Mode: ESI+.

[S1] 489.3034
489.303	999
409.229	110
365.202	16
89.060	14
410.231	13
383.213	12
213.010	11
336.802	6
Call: Composition C23H46NaO9+; not identified further. This ion alone may not settle the call. RT = 24.2 min

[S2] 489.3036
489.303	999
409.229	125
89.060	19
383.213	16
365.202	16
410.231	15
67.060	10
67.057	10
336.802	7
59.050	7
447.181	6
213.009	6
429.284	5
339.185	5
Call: Composition C23H46NaO9+; not identified further. This ion alone may not settle the call. RT = 23.4 min

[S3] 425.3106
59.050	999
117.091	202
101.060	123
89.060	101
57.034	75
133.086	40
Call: Likely PPG (7), CC(O)COC(C)COC(C)COC(C)COC(C)COC(C)COC(C)CO (C21H44O8, [M+H]+). Estimated probability 0.71. RT = 24.2 min.
Candidates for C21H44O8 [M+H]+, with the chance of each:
PPG (7), CC(O)COC(C)COC(C)COC(C)COC(C)COC(C)COC(C)CO 71%
none of these 29%
Peaks:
m/z 57.034 C3H5O+
m/z 59.050 C3H7O+
m/z 89.060 C4H9O2+
m/z 101.060 C5H9O2+
m/z 117.091 C6H13O2+
m/z 133.086 C6H13O3+

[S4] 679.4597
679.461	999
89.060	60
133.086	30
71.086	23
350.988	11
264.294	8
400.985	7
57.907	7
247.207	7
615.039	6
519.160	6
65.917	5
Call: Likely PPG (11), CC(O)COC(C)COC(C)COC(C)COC(C)COC(C)COC(C)COC(C)COC(C)COC(C)COC(C)CO (C33H68O12, [M+Na]+). This ion alone may not settle the call. Estimated probability 0.84. RT = 23.5 min.
Peaks:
m/z 71.086 C5H11+
m/z 89.060 C4H9O2+
m/z 133.086 C6H13O3+
m/z 247.207 C17H27O+
m/z 679.461 C33H68NaO12+ (precursor)

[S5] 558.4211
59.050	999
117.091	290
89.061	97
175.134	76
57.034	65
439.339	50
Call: Tentatively PPG (9), CC(O)COC(C)COC(C)COC(C)COC(C)COC(C)COC(C)COC(C)COC(C)CO (C27H56O10, [M+NH4]+). Estimated probability 0.57. RT = 23.5 min.
Candidates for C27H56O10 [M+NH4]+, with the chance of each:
PPG (9), CC(O)COC(C)COC(C)COC(C)COC(C)COC(C)COC(C)COC(C)COC(C)CO 57%
none of these 43%
Peaks:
m/z 57.034 C3H5O+
m/z 59.050 C3H7O+
m/z 89.061 C4H9O2+
m/z 117.091 C6H13O2+
m/z 175.134 C9H19O3+

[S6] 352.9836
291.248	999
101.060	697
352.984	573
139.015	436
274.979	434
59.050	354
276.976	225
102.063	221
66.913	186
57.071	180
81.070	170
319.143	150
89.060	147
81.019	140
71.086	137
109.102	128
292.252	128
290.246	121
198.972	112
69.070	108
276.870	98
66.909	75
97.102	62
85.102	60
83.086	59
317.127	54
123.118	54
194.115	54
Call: Low-mass fragments fit 123.118 C9H15+, 109.102 C8H13+, 101.060 C5H9O2+, 97.102 C7H13+, 89.060 C4H9O2+, 85.102 C6H13+, 83.086 C6H11+, 81.070 C6H9+, 71.086 C5H11+, 69.070 C5H9+. RT = 24.2 min

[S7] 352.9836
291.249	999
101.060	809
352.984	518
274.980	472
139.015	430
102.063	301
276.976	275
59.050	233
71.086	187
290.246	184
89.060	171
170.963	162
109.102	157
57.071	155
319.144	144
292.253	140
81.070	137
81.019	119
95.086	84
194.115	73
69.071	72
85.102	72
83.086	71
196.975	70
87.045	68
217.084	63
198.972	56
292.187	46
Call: Low-mass fragments fit 109.102 C8H13+, 101.060 C5H9O2+, 95.086 C7H11+, 89.060 C4H9O2+, 87.045 C4H7O2+, 85.102 C6H13+, 83.086 C6H11+, 81.070 C6H9+, 71.086 C5H11+, 69.071 C5H9+, 59.050 C3H7O+, 57.071 C4H9+. Often a marker: 89.060 (polyethylene glycol unit); isomers are possible. RT = 23.8 min

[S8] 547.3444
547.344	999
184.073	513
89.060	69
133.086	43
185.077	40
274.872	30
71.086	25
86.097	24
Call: Low-mass fragments fit 133.086 C6H13O3+, 89.060 C4H9O2+. RT = 23.8 min

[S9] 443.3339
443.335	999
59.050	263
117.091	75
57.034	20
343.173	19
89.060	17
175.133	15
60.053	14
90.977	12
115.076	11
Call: Best ion formula, uncertain: C23H48NaO6+. Estimated probability 0.52. RT = 24.0 min.
Candidates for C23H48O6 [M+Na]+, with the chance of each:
CCCCCCCCOC(C)COC(C)COC(C)COC(C)COC(C)CO 9%
CCCCCCCCOCC(C)OCC(C)OCC(C)OCC(C)OCC(C)O (in silico) 7%
CCCCOCC(C)OCC(C)OCC(C)OCC(C)OCC(C)OCCCC 4%
none of these 80%
Peaks:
m/z 57.034 C3H5O+
m/z 59.050 C3H7O+
m/z 115.076 C6H11O2+
m/z 117.091 C6H13O2+
m/z 175.133 C9H19O3+
m/z 443.335 C23H48NaO6+ (precursor)

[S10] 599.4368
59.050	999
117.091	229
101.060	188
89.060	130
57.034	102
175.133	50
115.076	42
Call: [M+H]+ of C30H62O11; a weak lead is CC(O)COC(C)COC(C)COC(C)COC(C)COCC(C)OCC(C)OCC(C)OCC(C)OCC(C)O or something close to it. Estimated probability 0.52. RT = 24.2 min.
Candidates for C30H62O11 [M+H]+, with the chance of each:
PPG (10), CC(O)COC(C)COC(C)COC(C)COC(C)COC(C)COC(C)COC(C)COC(C)COC(C)CO 30%
CC(O)COC(C)COC(C)COC(C)COC(C)COCC(C)OCC(C)OCC(C)OCC(C)OCC(C)O 13%
none of these 57%
Peaks:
m/z 57.034 C3H5O+
m/z 59.050 C3H7O+
m/z 89.060 C4H9O2+
m/z 101.060 C5H9O2+
m/z 115.076 C6H11O2+
m/z 117.091 C6H13O2+
m/z 175.133 C9H19O3+

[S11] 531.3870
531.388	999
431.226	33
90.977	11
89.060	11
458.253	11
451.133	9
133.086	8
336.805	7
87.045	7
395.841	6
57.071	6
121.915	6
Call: Composition C27H56NaO8+; not identified further. This ion alone may not settle the call. RT = 24.3 min

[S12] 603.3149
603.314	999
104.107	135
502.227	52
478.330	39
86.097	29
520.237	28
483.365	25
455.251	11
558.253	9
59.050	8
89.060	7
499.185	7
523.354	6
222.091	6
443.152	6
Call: Low-mass fragments fit 104.107 C5H14NO+, 89.060 C4H9O2+, 86.097 C5H12N+. Often a marker: 104.107 (choline), 86.097 (leucine or isoleucine immonium); isomers are possible. RT = 23.9 min

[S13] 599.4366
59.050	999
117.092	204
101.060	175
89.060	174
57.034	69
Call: [M+H]+ of C30H62O11; a weak lead is CC(O)COC(C)COC(C)COC(C)COC(C)COCC(C)OCC(C)OCC(C)OCC(C)OCC(C)O or something close to it. Estimated probability 0.52. RT = 23.8 min.
Candidates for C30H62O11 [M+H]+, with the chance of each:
PPG (10), CC(O)COC(C)COC(C)COC(C)COC(C)COC(C)COC(C)COC(C)COC(C)COC(C)CO 30%
CC(O)COC(C)COC(C)COC(C)COC(C)COCC(C)OCC(C)OCC(C)OCC(C)OCC(C)O 13%
none of these 57%
Peaks:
m/z 57.034 C3H5O+
m/z 59.050 C3H7O+
m/z 89.060 C4H9O2+
m/z 101.060 C5H9O2+
m/z 117.092 C6H13O2+

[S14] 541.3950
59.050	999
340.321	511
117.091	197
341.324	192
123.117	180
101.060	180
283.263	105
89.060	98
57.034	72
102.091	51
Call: Tentatively PPG (9), CC(O)COC(C)COC(C)COC(C)COC(C)COC(C)COC(C)COC(C)COC(C)CO (C27H56O10, [M+H]+). Estimated probability 0.63. RT = 23.4 min.
Candidates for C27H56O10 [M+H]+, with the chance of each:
PPG (9), CC(O)COC(C)COC(C)COC(C)COC(C)COC(C)COC(C)COC(C)COC(C)CO 63%
none of these 37%
Peaks:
m/z 57.034 C3H5O+
m/z 59.050 C3H7O+
m/z 89.060 C4H9O2+
m/z 101.060 C5H9O2+
m/z 117.091 C6H13O2+
m/z 123.117 C9H15+

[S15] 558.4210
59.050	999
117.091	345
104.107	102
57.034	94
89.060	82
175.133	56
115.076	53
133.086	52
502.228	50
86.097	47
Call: Tentatively PPG (9), CC(O)COC(C)COC(C)COC(C)COC(C)COC(C)COC(C)COC(C)COC(C)CO (C27H56O10, [M+NH4]+). Estimated probability 0.57. RT = 23.9 min.
Candidates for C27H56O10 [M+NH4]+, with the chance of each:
PPG (9), CC(O)COC(C)COC(C)COC(C)COC(C)COC(C)COC(C)COC(C)COC(C)CO 57%
none of these 43%
Peaks:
m/z 57.034 C3H5O+
m/z 59.050 C3H7O+
m/z 89.060 C4H9O2+
m/z 115.076 C6H11O2+
m/z 117.091 C6H13O2+
m/z 133.086 C6H13O3+
m/z 175.133 C9H19O3+

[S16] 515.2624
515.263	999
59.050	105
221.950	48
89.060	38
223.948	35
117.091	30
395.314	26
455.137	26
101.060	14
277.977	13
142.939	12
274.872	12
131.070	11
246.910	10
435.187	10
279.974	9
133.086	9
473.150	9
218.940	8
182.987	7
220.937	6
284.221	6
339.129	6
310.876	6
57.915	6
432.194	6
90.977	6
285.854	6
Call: Low-mass fragments fit 133.086 C6H13O3+, 117.091 C6H13O2+, 101.060 C5H9O2+, 89.060 C4H9O2+. Often a marker: 89.060 (polyethylene glycol unit); isomers are possible. RT = 23.3 min

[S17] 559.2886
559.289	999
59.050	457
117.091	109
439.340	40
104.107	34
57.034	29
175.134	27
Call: Low-mass fragments fit 117.091 C6H13O2+, 104.107 C5H14NO+. RT = 24.1 min

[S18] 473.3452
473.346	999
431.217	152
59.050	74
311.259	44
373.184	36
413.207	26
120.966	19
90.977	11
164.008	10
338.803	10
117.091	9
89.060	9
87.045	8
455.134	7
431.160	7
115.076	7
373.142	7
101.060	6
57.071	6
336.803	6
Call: Low-mass fragments fit 117.091 C6H13O2+, 89.060 C4H9O2+, 87.045 C4H7O2+. RT = 23.6 min

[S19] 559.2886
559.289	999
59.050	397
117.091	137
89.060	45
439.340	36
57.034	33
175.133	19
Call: Low-mass fragments fit 117.091 C6H13O2+, 89.060 C4H9O2+. RT = 23.6 min

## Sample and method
Source: Bathymodiolus brooksi
Instrument: Q Exactive
Preparation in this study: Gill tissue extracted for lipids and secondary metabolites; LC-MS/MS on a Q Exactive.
Material: gill tissue
Dataset: Bathymodiolus comp
Keywords: metabolomics
